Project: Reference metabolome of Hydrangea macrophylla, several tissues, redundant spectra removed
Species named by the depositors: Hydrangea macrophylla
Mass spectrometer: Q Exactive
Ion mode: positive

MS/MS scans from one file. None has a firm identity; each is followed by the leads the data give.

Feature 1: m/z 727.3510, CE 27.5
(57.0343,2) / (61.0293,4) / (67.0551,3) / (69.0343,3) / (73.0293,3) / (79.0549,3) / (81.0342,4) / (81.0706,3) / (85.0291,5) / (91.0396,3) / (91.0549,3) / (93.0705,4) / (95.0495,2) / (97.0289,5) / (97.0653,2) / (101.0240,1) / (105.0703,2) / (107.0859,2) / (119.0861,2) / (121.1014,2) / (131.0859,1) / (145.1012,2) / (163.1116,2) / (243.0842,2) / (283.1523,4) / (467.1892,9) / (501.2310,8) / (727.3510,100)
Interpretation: Fragments with one fitting formula: 145.1012 C11H13+, 131.0859 C10H11+, 121.1014 C9H13+, 119.0861 C9H11+, 107.0859 C8H11+, 105.0703 C8H9+, 101.0240 C4H5O3+, 97.0653 C6H9O+, 97.0289 C5H5O2+, 95.0495 C6H7O+, 93.0705 C7H9+, 91.0549 C7H7+, 91.0396 C3H7O3+, 85.0291 C4H5O2+, 81.0706 C6H9+, 81.0342 C5H5O+, 79.0549 C6H7+. Often a marker: 91.0549 (benzyl or tropylium); isomers are possible. Ranked ion formulas (unconfirmed): C34H56NaO15+ (score 0.31, explains 77%).

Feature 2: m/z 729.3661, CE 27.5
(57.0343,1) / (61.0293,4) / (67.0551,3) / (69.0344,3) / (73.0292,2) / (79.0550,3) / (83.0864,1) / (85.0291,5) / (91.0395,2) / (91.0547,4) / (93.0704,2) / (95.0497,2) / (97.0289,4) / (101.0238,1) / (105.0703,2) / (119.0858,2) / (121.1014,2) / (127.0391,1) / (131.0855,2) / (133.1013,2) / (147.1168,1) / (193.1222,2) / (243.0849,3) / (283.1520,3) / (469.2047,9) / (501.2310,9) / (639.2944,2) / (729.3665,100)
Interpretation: Fragments with one fitting formula: 147.1168 C11H15+, 133.1013 C10H13+, 131.0855 C10H11+, 127.0391 C6H7O3+, 121.1014 C9H13+, 119.0858 C9H11+, 105.0703 C8H9+, 101.0238 C4H5O3+, 97.0289 C5H5O2+, 95.0497 C6H7O+, 93.0704 C7H9+, 91.0547 C7H7+, 91.0395 C3H7O3+, 85.0291 C4H5O2+. Often a marker: 91.0547 (benzyl or tropylium); isomers are possible. Ranked ion formulas (unconfirmed): C34H58NaO15+ (score 0.26, explains 72%).

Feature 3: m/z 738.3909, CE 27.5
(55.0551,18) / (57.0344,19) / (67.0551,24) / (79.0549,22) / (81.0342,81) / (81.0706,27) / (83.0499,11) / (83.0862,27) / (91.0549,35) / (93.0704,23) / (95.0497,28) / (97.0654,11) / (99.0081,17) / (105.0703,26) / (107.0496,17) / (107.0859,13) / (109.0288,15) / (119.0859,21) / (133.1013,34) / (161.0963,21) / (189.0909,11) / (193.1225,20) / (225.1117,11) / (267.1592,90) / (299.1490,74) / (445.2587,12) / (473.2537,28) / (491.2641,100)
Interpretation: Ion formula probably C34H60NO16+.
Fragment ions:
- 55.0551: C4H7+
- 57.0344: C3H5O+
- 67.0551: C5H7+
- 79.0549: C6H7+
- 81.0342: C5H5O+
- 81.0706: C6H9+
- 83.0499: C5H7O+
- 83.0862: C6H11+
- 91.0549: C7H7+
- 93.0704: C7H9+
- 95.0497: C6H7O+
- 97.0654: C6H9O+
- 99.0081: C4H3O3+
- 105.0703: C8H9+
- 107.0496: C7H7O+
- 107.0859: C8H11+
- 109.0288: C6H5O2+
- 119.0859: C9H11+
- 133.1013: C10H13+
- 161.0963: C11H13O+
- 189.0909: C12H13O2+
- 193.1225: C12H17O2+
- 267.1592: C15H23O4+
- 299.1490: C15H23O6+

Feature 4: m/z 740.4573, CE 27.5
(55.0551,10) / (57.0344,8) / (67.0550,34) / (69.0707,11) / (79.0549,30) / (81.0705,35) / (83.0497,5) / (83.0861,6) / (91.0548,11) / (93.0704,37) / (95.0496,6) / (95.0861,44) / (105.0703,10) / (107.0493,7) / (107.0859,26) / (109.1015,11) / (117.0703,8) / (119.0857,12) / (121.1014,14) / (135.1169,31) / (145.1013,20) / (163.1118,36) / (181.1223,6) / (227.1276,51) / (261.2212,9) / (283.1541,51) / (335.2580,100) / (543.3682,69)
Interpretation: Ion formula probably C39H66NO12+.
Fragment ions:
- 55.0551: C4H7+
- 57.0344: C3H5O+
- 67.0550: C5H7+
- 69.0707: C5H9+
- 79.0549: C6H7+
- 81.0705: C6H9+
- 83.0497: C5H7O+
- 83.0861: C6H11+
- 91.0548: C7H7+
- 93.0704: C7H9+
- 95.0496: C6H7O+
- 95.0861: C7H11+
- 105.0703: C8H9+
- 107.0493: C7H7O+
- 107.0859: C8H11+
- 109.1015: C8H13+
- 117.0703: C9H9+
- 119.0857: C9H11+
- 121.1014: C9H13+
- 135.1169: C10H15+
- 145.1013: C11H13+
- 163.1118: C11H15O+
- 181.1223: C11H17O2+
- 227.1276: C12H19O4+
- 261.2212: C18H29O+
- 283.1541: C15H23O5+
- 335.2580: C21H35O3+
- 543.3682: C33H51O6+

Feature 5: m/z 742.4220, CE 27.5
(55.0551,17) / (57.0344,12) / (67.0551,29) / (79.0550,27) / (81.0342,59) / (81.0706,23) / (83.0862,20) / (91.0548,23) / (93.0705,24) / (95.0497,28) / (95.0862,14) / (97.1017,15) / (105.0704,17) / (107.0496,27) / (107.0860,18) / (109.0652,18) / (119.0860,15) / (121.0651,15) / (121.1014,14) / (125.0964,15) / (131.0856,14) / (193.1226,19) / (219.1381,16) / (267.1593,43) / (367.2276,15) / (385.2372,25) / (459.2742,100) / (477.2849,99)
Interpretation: Fragments with one fitting formula: 131.0856 C10H11+, 125.0964 C8H13O+, 121.1014 C9H13+, 121.0651 C8H9O+, 119.0860 C9H11+, 109.0652 C7H9O+, 107.0860 C8H11+, 107.0496 C7H7O+, 105.0704 C8H9+, 97.1017 C7H13+, 95.0862 C7H11+, 95.0497 C6H7O+, 93.0705 C7H9+, 91.0548 C7H7+. Often a marker: 91.0548 (benzyl or tropylium); isomers are possible.

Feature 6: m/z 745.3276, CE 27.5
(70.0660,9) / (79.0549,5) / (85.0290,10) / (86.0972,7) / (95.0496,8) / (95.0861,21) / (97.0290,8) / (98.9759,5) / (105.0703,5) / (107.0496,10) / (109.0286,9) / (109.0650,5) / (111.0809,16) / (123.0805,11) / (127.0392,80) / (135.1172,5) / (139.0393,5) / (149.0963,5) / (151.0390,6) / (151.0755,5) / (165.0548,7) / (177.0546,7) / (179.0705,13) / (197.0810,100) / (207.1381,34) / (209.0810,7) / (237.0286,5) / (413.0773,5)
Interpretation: Ion formula probably C35H53O17+.
Fragment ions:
- 79.0549: C6H7+
- 85.0290: C4H5O2+
- 95.0496: C6H7O+
- 95.0861: C7H11+
- 97.0290: C5H5O2+
- 105.0703: C8H9+
- 107.0496: C7H7O+
- 109.0286: C6H5O2+
- 109.0650: C7H9O+
- 111.0809: C7H11O+
- 123.0805: C8H11O+
- 127.0392: C6H7O3+
- 135.1172: C10H15+
- 139.0393: C7H7O3+
- 149.0963: C10H13O+
- 151.0390: C8H7O3+
- 151.0755: C9H11O2+
- 165.0548: C9H9O3+
- 177.0546: C10H9O3+
- 179.0705: C10H11O3+
- 197.0810: C10H13O4+
- 207.1381: C13H19O2+
- 209.0810: C11H13O4+
- 413.0773: C10H21O17+

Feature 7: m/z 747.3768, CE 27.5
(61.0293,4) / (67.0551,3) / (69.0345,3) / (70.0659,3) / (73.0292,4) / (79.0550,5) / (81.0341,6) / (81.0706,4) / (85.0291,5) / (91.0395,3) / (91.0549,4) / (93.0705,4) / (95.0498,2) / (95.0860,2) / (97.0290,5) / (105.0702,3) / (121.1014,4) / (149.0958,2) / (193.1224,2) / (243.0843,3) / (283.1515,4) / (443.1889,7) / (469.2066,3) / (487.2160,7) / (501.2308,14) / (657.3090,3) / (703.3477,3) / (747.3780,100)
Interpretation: Fragments with one fitting formula: 121.1014 C9H13+, 105.0702 C8H9+, 97.0290 C5H5O2+, 95.0860 C7H11+, 95.0498 C6H7O+, 93.0705 C7H9+, 91.0549 C7H7+, 91.0395 C3H7O3+, 85.0291 C4H5O2+, 81.0341 C5H5O+. Often a marker: 91.0549 (benzyl or tropylium); isomers are possible.

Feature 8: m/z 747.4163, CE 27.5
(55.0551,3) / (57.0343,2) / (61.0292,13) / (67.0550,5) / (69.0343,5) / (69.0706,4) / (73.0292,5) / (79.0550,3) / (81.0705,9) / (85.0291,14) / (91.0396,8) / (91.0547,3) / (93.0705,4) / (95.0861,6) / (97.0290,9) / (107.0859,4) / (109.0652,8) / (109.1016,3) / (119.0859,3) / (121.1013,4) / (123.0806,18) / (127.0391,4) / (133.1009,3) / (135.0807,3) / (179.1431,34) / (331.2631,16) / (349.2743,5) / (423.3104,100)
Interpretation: Ion formula probably C37H63O15+.
Fragment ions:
- 61.0292: C2H5O2+
- 67.0550: C5H7+
- 69.0343: C4H5O+
- 69.0706: C5H9+
- 73.0292: C3H5O2+
- 81.0705: C6H9+
- 85.0291: C4H5O2+
- 91.0396: C3H7O3+
- 95.0861: C7H11+
- 97.0290: C5H5O2+
- 109.0652: C7H9O+
- 121.1013: C9H13+
- 123.0806: C8H11O+
- 179.1431: C12H19O+
- 331.2631: C22H35O2+
- 349.2743: C22H37O3+
- 423.3104: C25H43O5+

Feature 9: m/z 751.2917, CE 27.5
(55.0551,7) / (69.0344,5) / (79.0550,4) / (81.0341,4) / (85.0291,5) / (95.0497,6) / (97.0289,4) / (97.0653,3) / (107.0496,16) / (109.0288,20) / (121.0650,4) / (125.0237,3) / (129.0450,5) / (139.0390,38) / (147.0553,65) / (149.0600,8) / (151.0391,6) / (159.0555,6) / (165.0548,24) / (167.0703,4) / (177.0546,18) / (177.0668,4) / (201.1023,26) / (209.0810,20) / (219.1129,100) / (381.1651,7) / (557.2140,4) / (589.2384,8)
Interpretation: Fragments with one fitting formula: 151.0391 C8H7O3+, 147.0553 C8H7N2O+, 139.0390 C7H7O3+, 109.0288 C6H5O2+, 107.0496 C7H7O+, 95.0497 C6H7O+. Ranked ion formulas (unconfirmed): C35H47N2O16+ (score 0.15, explains 91%).

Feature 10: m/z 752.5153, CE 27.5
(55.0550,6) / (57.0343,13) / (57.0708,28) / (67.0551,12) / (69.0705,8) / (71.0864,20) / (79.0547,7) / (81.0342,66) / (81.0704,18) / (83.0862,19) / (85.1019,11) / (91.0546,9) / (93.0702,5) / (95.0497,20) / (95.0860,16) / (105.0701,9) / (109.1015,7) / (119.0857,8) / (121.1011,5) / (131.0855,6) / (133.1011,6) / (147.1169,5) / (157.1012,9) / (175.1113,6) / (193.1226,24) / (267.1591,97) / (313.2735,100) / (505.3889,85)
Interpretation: Fragments with one fitting formula: 157.1012 C12H13+, 147.1169 C11H15+, 133.1011 C10H13+, 131.0855 C10H11+, 121.1011 C9H13+, 119.0857 C9H11+, 109.1015 C8H13+, 105.0701 C8H9+, 95.0860 C7H11+, 95.0497 C6H7O+, 91.0546 C7H7+, 85.1019 C6H13+, 83.0862 C6H11+, 81.0704 C6H9+, 81.0342 C5H5O+, 79.0547 C6H7+, 69.0705 C5H9+.

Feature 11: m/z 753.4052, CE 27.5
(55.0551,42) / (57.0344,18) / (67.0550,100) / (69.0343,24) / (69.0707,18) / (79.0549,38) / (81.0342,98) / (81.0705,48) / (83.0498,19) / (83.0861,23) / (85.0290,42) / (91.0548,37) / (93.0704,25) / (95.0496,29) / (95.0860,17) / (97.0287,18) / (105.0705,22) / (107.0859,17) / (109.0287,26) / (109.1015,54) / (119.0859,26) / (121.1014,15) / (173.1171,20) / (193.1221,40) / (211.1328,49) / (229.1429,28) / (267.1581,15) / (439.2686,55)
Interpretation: Fragments with one fitting formula: 173.1171 C9H17O3+, 121.1014 C9H13+, 119.0859 C9H11+, 109.1015 C8H13+, 109.0287 C6H5O2+, 107.0859 C8H11+, 105.0705 C8H9+, 97.0287 C5H5O2+, 95.0860 C7H11+, 95.0496 C6H7O+, 93.0704 C7H9+, 91.0548 C7H7+, 85.0290 C4H5O2+, 83.0861 C6H11+, 83.0498 C5H7O+, 81.0705 C6H9+, 81.0342 C5H5O+, 79.0549 C6H7+. Often a marker: 91.0548 (benzyl or tropylium); isomers are possible.

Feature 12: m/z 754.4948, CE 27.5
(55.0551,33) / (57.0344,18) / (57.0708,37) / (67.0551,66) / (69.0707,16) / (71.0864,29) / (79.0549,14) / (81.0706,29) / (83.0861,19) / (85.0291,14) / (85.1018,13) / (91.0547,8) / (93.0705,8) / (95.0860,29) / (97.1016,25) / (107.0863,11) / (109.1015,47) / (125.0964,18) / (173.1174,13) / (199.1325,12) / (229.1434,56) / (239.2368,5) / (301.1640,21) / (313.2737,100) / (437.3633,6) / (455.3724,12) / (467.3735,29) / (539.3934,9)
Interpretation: Likely formula C37H68O14 ([M+NH4]+, ion C37H72NO14+).
Fragment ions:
- 55.0551: C4H7+
- 57.0344: C3H5O+
- 57.0708: C4H9+
- 67.0551: C5H7+
- 69.0707: C5H9+
- 71.0864: C5H11+
- 79.0549: C6H7+
- 81.0706: C6H9+
- 83.0861: C6H11+
- 85.0291: C4H5O2+
- 85.1018: C6H13+
- 91.0547: C7H7+
- 93.0705: C7H9+
- 95.0860: C7H11+
- 97.1016: C7H13+
- 107.0863: C8H11+
- 109.1015: C8H13+
- 125.0964: C8H13O+
- 173.1174: C9H17O3+
- 199.1325: C11H19O3+
- 229.1434: C12H21O4+
- 239.2368: C16H31O+
- 313.2737: C19H37O3+
- 437.3633: C27H49O4+
- 467.3735: C28H51O5+

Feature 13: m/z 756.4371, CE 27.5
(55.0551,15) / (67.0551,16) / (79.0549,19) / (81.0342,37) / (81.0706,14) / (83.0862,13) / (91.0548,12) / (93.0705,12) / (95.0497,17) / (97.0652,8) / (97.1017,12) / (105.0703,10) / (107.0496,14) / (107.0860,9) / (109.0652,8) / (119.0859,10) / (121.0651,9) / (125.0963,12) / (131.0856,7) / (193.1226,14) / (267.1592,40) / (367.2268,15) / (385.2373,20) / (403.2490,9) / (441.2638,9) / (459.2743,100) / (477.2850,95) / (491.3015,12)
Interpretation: Fragments with one fitting formula: 131.0856 C10H11+, 125.0963 C8H13O+, 121.0651 C8H9O+, 119.0859 C9H11+, 109.0652 C7H9O+, 107.0860 C8H11+, 107.0496 C7H7O+, 105.0703 C8H9+, 97.1017 C7H13+, 97.0652 C6H9O+, 95.0497 C6H7O+, 93.0705 C7H9+, 91.0548 C7H7+, 83.0862 C6H11+.

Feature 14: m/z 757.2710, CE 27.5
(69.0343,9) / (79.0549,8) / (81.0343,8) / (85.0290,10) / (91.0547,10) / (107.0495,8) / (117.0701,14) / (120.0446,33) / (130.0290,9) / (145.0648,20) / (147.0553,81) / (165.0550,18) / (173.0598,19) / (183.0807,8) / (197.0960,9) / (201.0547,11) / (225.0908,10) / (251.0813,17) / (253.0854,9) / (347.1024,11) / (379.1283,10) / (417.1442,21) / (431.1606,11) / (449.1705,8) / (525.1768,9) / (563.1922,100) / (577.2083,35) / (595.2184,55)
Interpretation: Precursor loses C6H10O5 to 595.2184, C6H12O6 to 577.2083. Fragments with one fitting formula: 147.0553 C8H7N2O+, 145.0648 C10H9O+, 117.0701 C9H9+, 107.0495 C7H7O+, 91.0547 C7H7+, 85.0290 C4H5O2+.

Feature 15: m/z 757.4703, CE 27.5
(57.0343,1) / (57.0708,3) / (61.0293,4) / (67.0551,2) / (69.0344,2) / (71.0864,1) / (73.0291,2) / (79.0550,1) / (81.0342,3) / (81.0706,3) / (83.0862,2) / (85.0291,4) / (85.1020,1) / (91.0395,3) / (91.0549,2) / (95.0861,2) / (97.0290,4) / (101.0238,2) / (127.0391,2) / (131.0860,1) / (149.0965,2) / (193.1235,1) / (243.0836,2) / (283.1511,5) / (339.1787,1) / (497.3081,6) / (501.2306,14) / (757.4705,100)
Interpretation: Likely formula C38H70O13 ([M+Na]+, ion C38H70NaO13+).
Fragment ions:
- 57.0343: C3H5O+
- 57.0708: C4H9+
- 61.0293: C2H5O2+
- 67.0551: C5H7+
- 69.0344: C4H5O+
- 71.0864: C5H11+
- 73.0291: C3H5O2+
- 79.0550: C6H7+
- 81.0342: C5H5O+
- 81.0706: C6H9+
- 83.0862: C6H11+
- 85.0291: C4H5O2+
- 85.1020: C6H13+
- 91.0395: C3H7O3+
- 91.0549: C7H7+
- 95.0861: C7H11+
- 97.0290: C5H5O2+
- 101.0238: C4H5O3+
- 127.0391: C6H7O3+
- 131.0860: C10H11+
- 149.0965: C10H13O+
- 193.1235: C12H17O2+
- 243.0836: C9H16NaO6+
- 339.1787: C16H28NaO6+
- 501.2306: C22H38NaO11+
- 757.4705: precursor
